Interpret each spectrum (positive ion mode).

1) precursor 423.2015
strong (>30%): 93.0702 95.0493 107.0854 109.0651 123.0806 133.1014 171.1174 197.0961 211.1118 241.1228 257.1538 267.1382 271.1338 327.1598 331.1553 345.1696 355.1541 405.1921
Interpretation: Tentative composition C22H31O8+. Confidence 0.80. Eluted at 461 s.
Assigned peaks: 93.0702 = C7H9+ | 95.0493 = C6H7O+ | 107.0854 = C8H11+ | 109.0651 = C7H9O+ | 123.0806 = C8H11O+ | 133.1014 = C10H13+ | 171.1174 = C13H15+ | 197.0961 = C14H13O+ | 211.1118 = C15H15O+ | 241.1228 = C16H17O2+ | 257.1538 = C17H21O2+ | 271.1338 = C17H19O3+ | 327.1598 = C20H23O4+ | 345.1696 = C20H25O5+ | 355.1541 = C21H23O5+

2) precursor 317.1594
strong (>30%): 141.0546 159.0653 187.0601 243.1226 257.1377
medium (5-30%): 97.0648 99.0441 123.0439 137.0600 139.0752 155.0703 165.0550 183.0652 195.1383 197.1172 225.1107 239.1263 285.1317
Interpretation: Ion C15H25O7+, likely [M+H]+ of C15H24O7; structure open. Confidence 0.90. Eluted at 464 s.
Assigned peaks: 97.0648 = C6H9O+ | 99.0441 = C5H7O2+ | 123.0439 = C7H7O2+ | 137.0600 = C8H9O2+ | 139.0752 = C8H11O2+ | 141.0546 = C7H9O3+ | 155.0703 = C8H11O3+ | 159.0653 = C7H11O4+ | 165.0550 = C9H9O3+ | 183.0652 = C9H11O4+ | 187.0601 = C8H11O5+ | 195.1383 = C12H19O2+ | 197.1172 = C11H17O3+ | 243.1226 = C12H19O5+ | 257.1377 = C13H21O5+

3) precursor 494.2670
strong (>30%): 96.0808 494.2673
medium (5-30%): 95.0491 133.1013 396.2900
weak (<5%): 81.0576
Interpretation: Mass differences fit H3PO4 to 396.2900. Tentative formulas, best first: C26H41NO6P+, score 0.64. The first would be C26H40NO6P as [M+H]+. Under C26H41NO6P+: main product ions: 396.2900 C26H38NO2+, 133.1013 C10H13+, 96.0808 C6H10N+, 95.0491 C6H7O+. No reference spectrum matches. Eluted at 466 s.

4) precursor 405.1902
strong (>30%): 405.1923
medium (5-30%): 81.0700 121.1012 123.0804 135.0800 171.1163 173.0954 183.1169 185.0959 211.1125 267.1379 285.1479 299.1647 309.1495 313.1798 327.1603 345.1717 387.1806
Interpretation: Tentative composition C22H29O7+. Confidence 0.88. Eluted at 468 s.
Assigned peaks: 81.0700 = C6H9+ | 121.1012 = C9H13+ | 123.0804 = C8H11O+ | 135.0800 = C9H11O+ | 171.1163 = C13H15+ | 173.0954 = C12H13O+ | 183.1169 = C14H15+ | 185.0959 = C13H13O+ | 211.1125 = C15H15O+ | 267.1379 = C18H19O2+ | 285.1479 = C18H21O3+ | 299.1647 = C19H23O3+ | 309.1495 = C20H21O3+ | 313.1798 = C20H25O3+ | 387.1806 = C22H27O6+ | 405.1923 = C22H29O7+ precursor

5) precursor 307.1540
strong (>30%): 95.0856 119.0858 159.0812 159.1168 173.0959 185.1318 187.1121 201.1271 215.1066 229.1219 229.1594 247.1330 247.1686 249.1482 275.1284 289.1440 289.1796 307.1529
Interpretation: Ion formula C17H23O5+; adduct and structure open. Confidence 1.00. Eluted at 476 s.
Assigned peaks: 95.0856 = C7H11+ | 119.0858 = C9H11+ | 159.0812 = C11H11O+ | 159.1168 = C12H15+ | 173.0959 = C12H13O+ | 185.1318 = C14H17+ | 187.1121 = C13H15O+ | 201.1271 = C14H17O+ | 215.1066 = C14H15O2+ | 229.1219 = C15H17O2+ | 229.1594 = C16H21O+ | 247.1330 = C15H19O3+ | 249.1482 = C15H21O3+ | 275.1284 = C16H19O4+ | 289.1440 = C17H21O4+ | 307.1529 = C17H23O5+ precursor

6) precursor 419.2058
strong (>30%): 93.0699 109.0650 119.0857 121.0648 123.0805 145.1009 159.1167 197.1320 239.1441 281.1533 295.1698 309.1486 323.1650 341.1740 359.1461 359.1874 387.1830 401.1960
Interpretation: Tentative composition C23H31O7+. Confidence 0.78. Eluted at 482 s.
Assigned peaks: 93.0699 = C7H9+ | 109.0650 = C7H9O+ | 119.0857 = C9H11+ | 121.0648 = C8H9O+ | 123.0805 = C8H11O+ | 145.1009 = C11H13+ | 159.1167 = C12H15+ | 197.1320 = C15H17+ | 281.1533 = C19H21O2+ | 295.1698 = C20H23O2+ | 309.1486 = C20H21O3+ | 323.1650 = C21H23O3+ | 341.1740 = C21H25O4+ | 401.1960 = C23H29O6+

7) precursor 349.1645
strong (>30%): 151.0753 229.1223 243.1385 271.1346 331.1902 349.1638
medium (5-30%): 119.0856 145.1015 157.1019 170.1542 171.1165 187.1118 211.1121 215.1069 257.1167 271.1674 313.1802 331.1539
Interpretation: Ion formula C19H25O6+; adduct and structure open. Confidence 1.00. Eluted at 482 s.
Assigned peaks: 119.0856 = C9H11+ | 145.1015 = C11H13+ | 151.0753 = C9H11O2+ | 157.1019 = C12H13+ | 171.1165 = C13H15+ | 187.1118 = C13H15O+ | 211.1121 = C15H15O+ | 215.1069 = C14H15O2+ | 229.1223 = C15H17O2+ | 243.1385 = C16H19O2+ | 257.1167 = C16H17O3+ | 331.1539 = C19H23O5+ | 349.1638 = C19H25O6+ precursor

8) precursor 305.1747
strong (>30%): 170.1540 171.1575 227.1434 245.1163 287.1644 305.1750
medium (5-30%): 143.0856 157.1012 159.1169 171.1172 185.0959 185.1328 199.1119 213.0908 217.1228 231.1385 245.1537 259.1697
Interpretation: Ion formula C18H25O4+; adduct and structure open. Confidence 1.00. Eluted at 483 s.
Assigned peaks: 143.0856 = C11H11+ | 157.1012 = C12H13+ | 159.1169 = C12H15+ | 171.1172 = C13H15+ | 185.0959 = C13H13O+ | 185.1328 = C14H17+ | 199.1119 = C14H15O+ | 217.1228 = C14H17O2+ | 227.1434 = C16H19O+ | 231.1385 = C15H19O2+ | 245.1537 = C16H21O2+ | 259.1697 = C17H23O2+ | 287.1644 = C18H23O3+ | 305.1750 = C18H25O4+ precursor

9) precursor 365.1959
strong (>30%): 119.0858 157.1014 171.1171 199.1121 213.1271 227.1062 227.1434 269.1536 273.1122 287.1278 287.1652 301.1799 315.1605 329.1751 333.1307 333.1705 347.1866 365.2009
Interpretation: Ion C20H29O6+, likely [M+H]+ of C20H28O6; structure open. Confidence 0.83. Eluted at 487 s.
Assigned peaks: 119.0858 = C9H11+ | 157.1014 = C12H13+ | 171.1171 = C13H15+ | 199.1121 = C14H15O+ | 213.1271 = C15H17O+ | 227.1434 = C16H19O+ | 269.1536 = C18H21O2+ | 287.1278 = C17H19O4+ | 287.1652 = C18H23O3+ | 301.1799 = C19H25O3+ | 329.1751 = C20H25O4+ | 333.1705 = C19H25O5+

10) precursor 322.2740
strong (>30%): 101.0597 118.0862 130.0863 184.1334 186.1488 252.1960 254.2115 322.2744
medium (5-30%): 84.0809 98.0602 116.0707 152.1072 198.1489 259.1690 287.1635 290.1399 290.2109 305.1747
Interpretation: Ion C20H36NO2+, likely [M+H]+ of C20H35NO2; structure open. Confidence 0.88. Eluted at 490 s.
Assigned peaks: 84.0809 = C5H10N+ | 98.0602 = C5H8NO+ | 101.0597 = C5H9O2+ | 116.0707 = C5H10NO2+ | 118.0862 = C5H12NO2+ | 130.0863 = C6H12NO2+ | 152.1072 = C9H14NO+ | 184.1334 = C10H18NO2+ | 186.1488 = C10H20NO2+ | 198.1489 = C11H20NO2+ | 252.1960 = C15H26NO2+ | 254.2115 = C15H28NO2+ | 322.2744 = C20H36NO2+ precursor

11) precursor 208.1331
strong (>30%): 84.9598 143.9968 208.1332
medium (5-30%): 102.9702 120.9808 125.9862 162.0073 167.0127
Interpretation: Tentative composition C12H18NO2+. Much of the strong signal is not assigned to this ion. Eluted at 490 s.

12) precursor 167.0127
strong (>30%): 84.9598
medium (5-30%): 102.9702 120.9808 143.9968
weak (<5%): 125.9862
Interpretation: Reads as inorganic or metal-containing ion. Confidence 0.80. Eluted at 498 s.

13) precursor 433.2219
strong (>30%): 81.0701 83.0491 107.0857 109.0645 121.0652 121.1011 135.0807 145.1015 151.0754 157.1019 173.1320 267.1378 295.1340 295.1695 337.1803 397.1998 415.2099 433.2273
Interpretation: Ion C24H33O7+, likely [M+H]+ of C24H32O7; structure open. Confidence 0.83. Eluted at 498 s.
Ranked candidates for C24H32O7 [M+H]+: Atranone T, CC1=CCC2=C(C(C)C)C(O)C(=O)OC2(C)CCC(C)=C2OC(=O)C3C2C1OC3(C)O: 0.12 | Atranone F, CC(=O)OC1C(C)=CCC2C(C(C)C)=CC(=O)OC2(C)CCC(C)=C2OC(=O)CC21O: 0.12 | other: 0.76
Assigned peaks: 81.0701 = C6H9+ | 83.0491 = C5H7O+ | 107.0857 = C8H11+ | 109.0645 = C7H9O+ | 121.0652 = C8H9O+ | 121.1011 = C9H13+ | 135.0807 = C9H11O+ | 145.1015 = C11H13+ | 151.0754 = C9H11O2+ | 157.1019 = C12H13+ | 173.1320 = C13H17+ | 267.1378 = C18H19O2+ | 295.1695 = C20H23O2+ | 337.1803 = C22H25O3+ | 433.2273 = C24H33O7+ precursor

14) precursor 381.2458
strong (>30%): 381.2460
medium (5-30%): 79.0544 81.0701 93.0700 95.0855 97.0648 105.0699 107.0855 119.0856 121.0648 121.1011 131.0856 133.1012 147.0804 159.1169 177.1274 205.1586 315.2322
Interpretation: Tentative formulas, best first: C22H37O3S+, score 0.54. Under C22H37O3S+: fragments: 315.2322 C21H31O2+, 205.1586 C14H21O+, 177.1274 C12H17O+, 159.1169 C12H15+, 147.0804 C10H11O+, 133.1012 C10H13+, 131.0856 C10H11+, 121.1011 C9H13+, 121.0648 C8H9O+, 119.0856 C9H11+, 107.0855 C8H11+, 105.0699 C8H9+, 97.0648 C6H9O+, 95.0855 C7H11+, 93.0700 C7H9+, 81.0701 C6H9+, 79.0544 C6H7+. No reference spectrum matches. Eluted at 500 s.

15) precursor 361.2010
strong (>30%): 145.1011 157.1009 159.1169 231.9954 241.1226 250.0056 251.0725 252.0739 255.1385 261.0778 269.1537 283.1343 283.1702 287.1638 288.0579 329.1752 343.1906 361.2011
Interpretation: Tentative composition C21H29O5+. Confidence 0.83. Eluted at 506 s.
Ranked candidates for C21H28O5 [M+H]+: sarcrassin E, COC(=O)C1=CC=C(C(C)C)CCC2=CCCC(C)(OC2=O)C(=O)CC1: 0.10 | C=C1CC23CC1(C)CCC2C12CCC(O)C(C)(C(=O)O1)C2C3C(=O)OC: 0.03 | other: 0.87
Assigned peaks: 145.1011 = C11H13+ | 157.1009 = C12H13+ | 159.1169 = C12H15+ | 241.1226 = C16H17O2+ | 255.1385 = C17H19O2+ | 269.1537 = C18H21O2+ | 283.1702 = C19H23O2+ | 287.1638 = C18H23O3+ | 329.1752 = C20H25O4+ | 343.1906 = C21H27O4+ | 361.2011 = C21H29O5+ precursor

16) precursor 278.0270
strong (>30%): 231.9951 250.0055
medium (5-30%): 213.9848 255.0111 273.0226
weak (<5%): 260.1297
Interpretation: Reads as metal adduct ion. Confidence 0.59. Eluted at 507 s.

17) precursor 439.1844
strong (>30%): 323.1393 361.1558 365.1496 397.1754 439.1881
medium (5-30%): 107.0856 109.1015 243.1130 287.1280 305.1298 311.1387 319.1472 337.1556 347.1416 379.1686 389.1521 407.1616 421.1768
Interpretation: Ion C24H27N2O6+, likely [M+H]+ of C24H26N2O6; structure open. Confidence 0.85. Eluted at 510 s.
Assigned peaks: 107.0856 = C8H11+ | 109.1015 = C8H13+ | 243.1130 = C14H15N2O2+ | 287.1280 = C17H19O4+ | 311.1387 = C18H19N2O3+ | 323.1393 = C19H19N2O3+ | 337.1556 = C20H21N2O3+ | 365.1496 = C21H21N2O4+ | 397.1754 = C22H25N2O5+ | 421.1768 = C24H25N2O5+ | 439.1881 = C24H27N2O6+ precursor

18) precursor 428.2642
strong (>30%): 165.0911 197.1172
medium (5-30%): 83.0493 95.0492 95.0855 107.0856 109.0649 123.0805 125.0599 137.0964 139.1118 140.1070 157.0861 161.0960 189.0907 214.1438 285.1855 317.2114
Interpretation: Ion C22H38NO7+, likely [M+H]+ of C22H37NO7; structure open. Confidence 0.89. Eluted at 511 s.
Assigned peaks: 83.0493 = C5H7O+ | 95.0492 = C6H7O+ | 95.0855 = C7H11+ | 107.0856 = C8H11+ | 109.0649 = C7H9O+ | 123.0805 = C8H11O+ | 125.0599 = C7H9O2+ | 137.0964 = C9H13O+ | 139.1118 = C9H15O+ | 140.1070 = C8H14NO+ | 157.0861 = C8H13O3+ | 161.0960 = C11H13O+ | 165.0911 = C10H13O2+ | 189.0907 = C12H13O2+ | 197.1172 = C11H17O3+ | 214.1438 = C11H20NO3+ | 285.1855 = C19H25O2+ | 317.2114 = C20H29O3+

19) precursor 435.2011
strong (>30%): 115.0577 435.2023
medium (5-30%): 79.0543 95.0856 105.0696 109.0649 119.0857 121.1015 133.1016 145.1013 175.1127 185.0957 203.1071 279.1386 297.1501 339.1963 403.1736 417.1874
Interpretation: Tentative composition C23H31O8+. Confidence 0.80. Eluted at 512 s.
Assigned peaks: 79.0543 = C6H7+ | 95.0856 = C7H11+ | 105.0696 = C8H9+ | 109.0649 = C7H9O+ | 119.0857 = C9H11+ | 121.1015 = C9H13+ | 133.1016 = C10H13+ | 145.1013 = C11H13+ | 175.1127 = C12H15O+ | 185.0957 = C13H13O+ | 203.1071 = C13H15O2+ | 339.1963 = C22H27O3+ | 435.2023 = C23H31O8+ precursor

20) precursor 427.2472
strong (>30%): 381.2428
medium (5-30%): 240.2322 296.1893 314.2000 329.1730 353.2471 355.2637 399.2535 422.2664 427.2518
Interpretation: Mass differences fit CO to 399.2535, CH2O2 to 381.2428. No formula scored well. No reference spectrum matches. Eluted at 515 s.

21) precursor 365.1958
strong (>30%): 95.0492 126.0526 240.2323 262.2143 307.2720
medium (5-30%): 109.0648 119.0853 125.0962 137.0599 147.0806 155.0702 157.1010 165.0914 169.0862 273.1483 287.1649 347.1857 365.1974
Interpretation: Ion C20H29O6+, likely [M+H]+ of C20H28O6; structure open. Eluted at 518 s.

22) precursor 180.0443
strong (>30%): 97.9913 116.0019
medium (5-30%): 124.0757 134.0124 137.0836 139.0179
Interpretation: Probably not a sample metabolite as such: calcium adduct ion, CaC6H10N3O+. Confidence 0.90. Eluted at 521 s.

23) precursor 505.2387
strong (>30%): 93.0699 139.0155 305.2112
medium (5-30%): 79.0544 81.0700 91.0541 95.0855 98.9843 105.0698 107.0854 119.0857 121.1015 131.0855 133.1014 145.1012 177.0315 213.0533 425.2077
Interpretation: Small ions: 145.1012 C11H13+, 133.1014 C10H13+, 131.0855 C10H11+, 121.1015 C9H13+, 119.0857 C9H11+, 107.0854 C8H11+, 105.0698 C8H9+, 95.0855 C7H11+, 93.0699 C7H9+, 91.0541 C7H7+, 81.0700 C6H9+, 79.0544 C6H7+. Possible markers: 91.0541 (benzyl or tropylium). No formula scored well. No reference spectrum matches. Eluted at 530 s.

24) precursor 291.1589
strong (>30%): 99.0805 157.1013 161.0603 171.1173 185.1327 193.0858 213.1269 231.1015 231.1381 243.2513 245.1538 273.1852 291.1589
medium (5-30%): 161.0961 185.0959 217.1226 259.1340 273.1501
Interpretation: Ion formula C17H23O4+; adduct and structure open. Confidence 1.00. Eluted at 537 s.
Assigned peaks: 99.0805 = C6H11O+ | 157.1013 = C12H13+ | 161.0603 = C10H9O2+ | 161.0961 = C11H13O+ | 171.1173 = C13H15+ | 185.0959 = C13H13O+ | 185.1327 = C14H17+ | 193.0858 = C11H13O3+ | 213.1269 = C15H17O+ | 217.1226 = C14H17O2+ | 231.1015 = C14H15O3+ | 231.1381 = C15H19O2+ | 245.1538 = C16H21O2+ | 291.1589 = C17H23O4+ precursor

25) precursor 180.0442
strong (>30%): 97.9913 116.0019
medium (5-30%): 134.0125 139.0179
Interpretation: Probably not a sample metabolite as such: calcium adduct ion, CaC6H10N3O+. Confidence 0.90. Eluted at 546 s.

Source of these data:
Source given for the study: environmental samples
MS platform: Q Exactive
Preparation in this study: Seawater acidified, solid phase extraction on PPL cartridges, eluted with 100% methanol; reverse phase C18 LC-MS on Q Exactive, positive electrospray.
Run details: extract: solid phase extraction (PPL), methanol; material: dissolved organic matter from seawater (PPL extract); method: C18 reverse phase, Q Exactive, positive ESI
Study: Lab ETNP 2017 and 2018
Repository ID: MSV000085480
